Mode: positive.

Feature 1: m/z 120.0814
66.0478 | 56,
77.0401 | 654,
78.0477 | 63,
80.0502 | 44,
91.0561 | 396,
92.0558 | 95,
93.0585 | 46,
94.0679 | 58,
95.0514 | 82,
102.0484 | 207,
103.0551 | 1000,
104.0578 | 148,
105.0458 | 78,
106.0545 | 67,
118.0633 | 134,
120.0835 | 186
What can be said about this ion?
Ion formula probably C8H10N+. This scan alone may not settle the call. Some main peaks are unassigned, so the spectrum may be mixed. Eluted at 32 s.

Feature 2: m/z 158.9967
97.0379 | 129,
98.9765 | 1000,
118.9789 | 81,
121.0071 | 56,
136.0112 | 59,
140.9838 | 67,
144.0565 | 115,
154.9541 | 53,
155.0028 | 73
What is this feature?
Precursor loses C2H4O2 to 98.9765. Ranked ion formulas (unconfirmed): C3H9ClO3P+ 0.08. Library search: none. Eluted at 289 s.

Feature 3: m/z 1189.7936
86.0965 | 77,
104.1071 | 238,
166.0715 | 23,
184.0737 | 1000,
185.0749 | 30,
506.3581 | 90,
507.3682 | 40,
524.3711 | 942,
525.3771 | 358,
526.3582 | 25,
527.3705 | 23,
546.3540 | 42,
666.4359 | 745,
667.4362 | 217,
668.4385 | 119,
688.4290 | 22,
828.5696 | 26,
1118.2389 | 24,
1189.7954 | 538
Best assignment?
Low-mass fragments fit 104.1071 C5H14NO+, 86.0965 C5H12N+. No formula scored well. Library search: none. Eluted at 444 s.

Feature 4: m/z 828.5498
86.0981 | 33,
146.9817 | 180 <C2H5NaO4P+>,
161.1440 | 22,
184.0729 | 1000,
185.0756 | 56,
210.0809 | 67,
304.0945 | 29,
388.1886 | 22,
500.3159 | 29,
505.3516 | 28,
577.5143 | 23,
622.0312 | 37,
623.5105 | 40,
624.5118 | 21,
645.4865 | 251,
646.4890 | 91,
647.4847 | 42,
769.4774 | 206 <C43H71NaO8P+>,
770.4832 | 129,
808.5758 | 33,
812.5410 | 21,
828.5504 | 346 <precursor>
Which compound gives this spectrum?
Ion formula probably C46H80NNaO8P+. Estimated probability 0.63. Eluted at 485 s.

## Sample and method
Mass spectrometer: impact
Run details: medium: Romling artificial sputum medium; time: 72 h; run type: medium control; setting: static 24-well plate, 37 C
Title: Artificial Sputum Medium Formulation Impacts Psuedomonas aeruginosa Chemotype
Tags: artificial sputum medium, ASM, Biofilm
Accession: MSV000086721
